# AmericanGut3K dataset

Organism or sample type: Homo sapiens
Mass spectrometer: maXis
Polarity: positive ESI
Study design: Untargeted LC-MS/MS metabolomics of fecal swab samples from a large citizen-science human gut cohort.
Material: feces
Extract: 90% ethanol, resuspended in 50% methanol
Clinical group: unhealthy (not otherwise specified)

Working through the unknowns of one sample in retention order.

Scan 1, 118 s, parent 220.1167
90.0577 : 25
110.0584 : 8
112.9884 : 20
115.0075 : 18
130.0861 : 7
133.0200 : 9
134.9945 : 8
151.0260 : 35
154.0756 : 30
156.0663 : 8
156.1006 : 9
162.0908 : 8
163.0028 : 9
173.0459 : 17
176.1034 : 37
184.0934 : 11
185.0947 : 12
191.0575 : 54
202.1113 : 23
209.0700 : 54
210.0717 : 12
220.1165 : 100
Losses from the precursor: CH2O2 + H2O to 156.1006. Low-mass fragments fit 130.0861 C6H12NO2+.

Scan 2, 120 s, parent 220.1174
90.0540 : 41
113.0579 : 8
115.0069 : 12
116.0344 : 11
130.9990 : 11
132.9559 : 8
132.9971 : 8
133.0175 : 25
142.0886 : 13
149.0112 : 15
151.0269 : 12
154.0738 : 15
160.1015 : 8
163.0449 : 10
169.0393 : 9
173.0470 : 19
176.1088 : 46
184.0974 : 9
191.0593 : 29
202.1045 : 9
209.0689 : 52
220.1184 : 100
Fragments: 116.0344 C4H6NO3+, 90.0540 C3H8NO2+. Best ion formula, uncertain: C9H18NO5+.

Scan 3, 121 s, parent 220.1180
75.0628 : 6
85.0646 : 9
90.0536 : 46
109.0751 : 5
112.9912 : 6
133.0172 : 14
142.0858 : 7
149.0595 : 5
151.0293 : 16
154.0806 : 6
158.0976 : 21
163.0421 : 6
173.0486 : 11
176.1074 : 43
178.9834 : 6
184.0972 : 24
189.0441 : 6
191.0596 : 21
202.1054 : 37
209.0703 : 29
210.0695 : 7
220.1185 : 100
Losses from the precursor: 2 H2O to 184.0972. Main product ions: 184.0972 C9H14NO3+, 149.0595 C9H9O2+, 142.0858 C7H12NO2+, 85.0646 C5H9O+. The ion is C9H18NO5+.

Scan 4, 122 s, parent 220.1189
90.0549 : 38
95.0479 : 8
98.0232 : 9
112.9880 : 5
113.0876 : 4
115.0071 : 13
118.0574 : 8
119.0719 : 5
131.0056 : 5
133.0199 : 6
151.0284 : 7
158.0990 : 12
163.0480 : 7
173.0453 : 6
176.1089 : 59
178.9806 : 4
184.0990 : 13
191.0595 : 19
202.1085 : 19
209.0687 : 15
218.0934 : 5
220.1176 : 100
Losses from the precursor: H2O to 202.1085. The ion is C9H18NO5+. A better scan would help confirm this.

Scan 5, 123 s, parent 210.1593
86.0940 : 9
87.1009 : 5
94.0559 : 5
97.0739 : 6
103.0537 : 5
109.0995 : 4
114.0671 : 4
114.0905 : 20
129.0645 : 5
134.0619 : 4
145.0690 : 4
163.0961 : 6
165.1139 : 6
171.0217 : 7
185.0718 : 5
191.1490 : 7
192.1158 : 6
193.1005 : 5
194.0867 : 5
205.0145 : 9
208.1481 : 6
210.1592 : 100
No annotation.

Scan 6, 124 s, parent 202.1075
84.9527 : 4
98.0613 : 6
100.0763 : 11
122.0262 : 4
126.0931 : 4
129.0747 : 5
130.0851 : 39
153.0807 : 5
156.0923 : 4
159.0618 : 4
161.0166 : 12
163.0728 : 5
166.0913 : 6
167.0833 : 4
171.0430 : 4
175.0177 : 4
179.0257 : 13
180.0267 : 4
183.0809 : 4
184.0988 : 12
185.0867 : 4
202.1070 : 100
The ion is C9H16NO4+.

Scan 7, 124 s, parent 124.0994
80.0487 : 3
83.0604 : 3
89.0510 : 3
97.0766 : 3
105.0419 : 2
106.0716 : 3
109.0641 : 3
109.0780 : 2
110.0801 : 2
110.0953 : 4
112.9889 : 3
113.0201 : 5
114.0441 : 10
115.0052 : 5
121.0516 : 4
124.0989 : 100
Low-mass fragments fit 83.0604 C4H7N2+, 80.0487 C5H6N+.

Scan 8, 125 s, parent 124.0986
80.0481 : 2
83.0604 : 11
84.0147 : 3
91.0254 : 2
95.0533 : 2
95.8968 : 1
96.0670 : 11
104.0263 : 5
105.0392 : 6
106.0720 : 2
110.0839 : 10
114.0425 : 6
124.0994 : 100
Losses from the precursor: C2H4 to 96.0670. Low-mass fragments fit 83.0604 C4H7N2+.

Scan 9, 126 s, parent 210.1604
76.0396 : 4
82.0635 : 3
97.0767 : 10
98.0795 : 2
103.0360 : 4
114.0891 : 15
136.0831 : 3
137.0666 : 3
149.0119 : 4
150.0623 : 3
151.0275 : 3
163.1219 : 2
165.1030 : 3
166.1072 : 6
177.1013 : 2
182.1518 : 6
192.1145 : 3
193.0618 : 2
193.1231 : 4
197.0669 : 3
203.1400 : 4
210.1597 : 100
Losses from the precursor: C2H7N to 165.1030. Low-mass fragments fit 163.1219 C10H15N2+.

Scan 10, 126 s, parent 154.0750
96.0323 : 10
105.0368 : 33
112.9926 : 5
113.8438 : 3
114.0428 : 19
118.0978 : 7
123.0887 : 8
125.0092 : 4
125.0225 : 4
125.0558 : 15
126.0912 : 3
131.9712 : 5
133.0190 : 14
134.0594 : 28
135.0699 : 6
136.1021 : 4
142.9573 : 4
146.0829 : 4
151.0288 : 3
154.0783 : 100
Losses from the precursor: HCl to 118.0978.

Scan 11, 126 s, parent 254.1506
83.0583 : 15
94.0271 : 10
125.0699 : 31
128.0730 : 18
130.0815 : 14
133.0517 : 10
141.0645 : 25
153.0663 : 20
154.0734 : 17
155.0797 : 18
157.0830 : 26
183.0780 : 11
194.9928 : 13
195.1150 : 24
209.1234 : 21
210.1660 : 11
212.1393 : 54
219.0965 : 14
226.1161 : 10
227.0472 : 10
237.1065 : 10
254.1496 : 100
Losses from the precursor: C2H2O to 212.1393. Best ion formula, uncertain: C12H20N3O3+. A better scan would help confirm this.

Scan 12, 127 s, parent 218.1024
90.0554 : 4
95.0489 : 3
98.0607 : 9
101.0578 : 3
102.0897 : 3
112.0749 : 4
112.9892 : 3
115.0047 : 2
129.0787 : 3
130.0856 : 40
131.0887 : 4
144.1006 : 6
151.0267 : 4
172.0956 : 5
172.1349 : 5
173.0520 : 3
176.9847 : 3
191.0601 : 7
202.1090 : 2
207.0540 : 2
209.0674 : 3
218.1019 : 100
Losses from the precursor: CH2O2 to 172.0956, C2H2O3 to 144.1006. Peaks explained: 172.0956 C8H14NO3+, 144.1006 C7H14NO2+, 130.0856 C6H12NO2+. Best ion formula, uncertain: C9H16NO5+. Likely class: Carboxylic acids and derivatives.

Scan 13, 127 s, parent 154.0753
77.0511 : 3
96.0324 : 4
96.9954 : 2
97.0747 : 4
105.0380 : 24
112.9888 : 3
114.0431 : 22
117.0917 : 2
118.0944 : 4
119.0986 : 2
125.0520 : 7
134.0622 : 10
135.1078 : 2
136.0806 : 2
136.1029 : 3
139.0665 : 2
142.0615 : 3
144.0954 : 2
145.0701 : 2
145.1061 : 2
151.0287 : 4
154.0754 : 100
Unassigned.

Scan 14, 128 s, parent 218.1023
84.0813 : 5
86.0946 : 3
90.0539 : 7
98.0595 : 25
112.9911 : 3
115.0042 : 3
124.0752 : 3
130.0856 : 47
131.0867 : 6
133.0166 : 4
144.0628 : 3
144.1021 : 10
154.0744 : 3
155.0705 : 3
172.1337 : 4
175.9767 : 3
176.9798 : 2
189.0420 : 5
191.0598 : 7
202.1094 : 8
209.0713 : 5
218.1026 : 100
Losses from the precursor: C2H2O3 to 144.1021. Main product ions: 144.1021 C7H14NO2+, 130.0856 C6H12NO2+, 98.0595 C5H8NO+. Best ion formula, uncertain: C9H16NO5+. Likely class: Carboxylic acids and derivatives.

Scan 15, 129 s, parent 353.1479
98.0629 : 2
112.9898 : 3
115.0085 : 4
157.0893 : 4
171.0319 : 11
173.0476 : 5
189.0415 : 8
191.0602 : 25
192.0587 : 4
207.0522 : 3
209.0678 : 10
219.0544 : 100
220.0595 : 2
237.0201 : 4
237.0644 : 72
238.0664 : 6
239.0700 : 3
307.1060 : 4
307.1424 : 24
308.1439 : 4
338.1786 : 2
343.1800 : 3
Losses from the precursor: CH2O2 to 307.1424. Tentative formulas, best first: C12H25N4O6S+, score 0.08.

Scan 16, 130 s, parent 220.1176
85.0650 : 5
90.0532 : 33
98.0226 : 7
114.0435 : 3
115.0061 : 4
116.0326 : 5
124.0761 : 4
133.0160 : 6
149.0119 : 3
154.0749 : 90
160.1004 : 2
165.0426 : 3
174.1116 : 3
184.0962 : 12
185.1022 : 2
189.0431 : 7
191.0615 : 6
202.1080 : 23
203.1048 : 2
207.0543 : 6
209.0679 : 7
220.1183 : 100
Losses from the precursor: 2 H2O to 184.0962. Fragments: 184.0962 C9H14NO3+, 124.0761 C7H10NO+, 98.0226 C4H4NO2+, 85.0650 C5H9O+. The ion is C9H18NO5+.

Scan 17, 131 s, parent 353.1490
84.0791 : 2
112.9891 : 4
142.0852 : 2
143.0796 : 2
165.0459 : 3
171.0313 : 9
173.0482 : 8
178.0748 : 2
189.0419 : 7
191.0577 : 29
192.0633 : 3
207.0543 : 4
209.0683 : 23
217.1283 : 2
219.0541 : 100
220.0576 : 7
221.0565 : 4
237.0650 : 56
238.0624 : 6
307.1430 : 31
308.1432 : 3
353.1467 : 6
Losses from the precursor: CH2O2 to 307.1430. Tentative formulas, best first: C20H21N2O4+, score 0.90. The first would be C20H20N2O4 as [M+H]+. If C20H21N2O4+: peaks explained: 307.1430 C19H19N2O2+, 237.0650 C14H9N2O2+, 207.0543 C13H7N2O+.

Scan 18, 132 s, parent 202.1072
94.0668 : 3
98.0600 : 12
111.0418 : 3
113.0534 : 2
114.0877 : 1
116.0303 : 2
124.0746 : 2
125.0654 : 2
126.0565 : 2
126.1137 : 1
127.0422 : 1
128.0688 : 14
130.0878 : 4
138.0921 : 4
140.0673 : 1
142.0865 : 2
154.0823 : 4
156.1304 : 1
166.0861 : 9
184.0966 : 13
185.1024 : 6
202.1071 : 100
Losses from the precursor: H2O to 184.0966, 2 H2O to 166.0861, C2H4O2 to 142.0865. Assigned ions: 184.0966 C9H14NO3+, 98.0600 C5H8NO+. The ion is C9H16NO4+.

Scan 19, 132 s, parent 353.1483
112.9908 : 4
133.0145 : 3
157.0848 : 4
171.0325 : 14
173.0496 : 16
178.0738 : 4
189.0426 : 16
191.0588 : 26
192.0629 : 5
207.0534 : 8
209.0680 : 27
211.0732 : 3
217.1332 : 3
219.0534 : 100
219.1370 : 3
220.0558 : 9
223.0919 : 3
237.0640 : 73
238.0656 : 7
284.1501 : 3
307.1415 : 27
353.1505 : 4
Losses from the precursor: CH2O2 to 307.1415. Tentative formulas, best first: C12H25N4O6S+, score 0.23.

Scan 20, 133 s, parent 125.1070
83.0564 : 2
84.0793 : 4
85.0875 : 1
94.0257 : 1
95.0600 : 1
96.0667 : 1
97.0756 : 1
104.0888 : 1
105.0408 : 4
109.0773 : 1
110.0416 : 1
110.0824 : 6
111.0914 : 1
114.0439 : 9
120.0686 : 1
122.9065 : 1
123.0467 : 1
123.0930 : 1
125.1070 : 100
Low-mass fragments fit 111.0914 C6H11N2+, 97.0756 C5H9N2+, 95.0600 C5H7N2+.

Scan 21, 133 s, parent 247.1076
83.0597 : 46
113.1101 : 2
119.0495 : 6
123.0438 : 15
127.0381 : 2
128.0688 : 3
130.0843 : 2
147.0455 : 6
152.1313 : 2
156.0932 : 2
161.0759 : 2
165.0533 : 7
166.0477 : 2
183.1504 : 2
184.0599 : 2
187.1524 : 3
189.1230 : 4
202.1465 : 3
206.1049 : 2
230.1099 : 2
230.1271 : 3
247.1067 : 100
Fragments: 165.0533 C9H9O3+, 127.0381 C6H7O3+, 123.0438 C7H7O2+, 119.0495 C8H7O+, 83.0597 C4H7N2+. Likely formula C13H14N2O3 ([M+H]+, ion C13H15N2O3+).

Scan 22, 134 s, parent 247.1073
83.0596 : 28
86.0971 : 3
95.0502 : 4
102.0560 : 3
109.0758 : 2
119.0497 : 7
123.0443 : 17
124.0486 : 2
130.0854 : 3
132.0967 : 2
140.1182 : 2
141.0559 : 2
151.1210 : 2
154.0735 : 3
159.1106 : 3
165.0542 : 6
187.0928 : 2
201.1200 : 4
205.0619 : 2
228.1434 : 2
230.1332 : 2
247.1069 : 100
Fragments: 123.0443 C7H7O2+, 119.0497 C8H7O+, 83.0596 C4H7N2+. Likely formula C13H14N2O3 ([M+H]+, ion C13H15N2O3+).
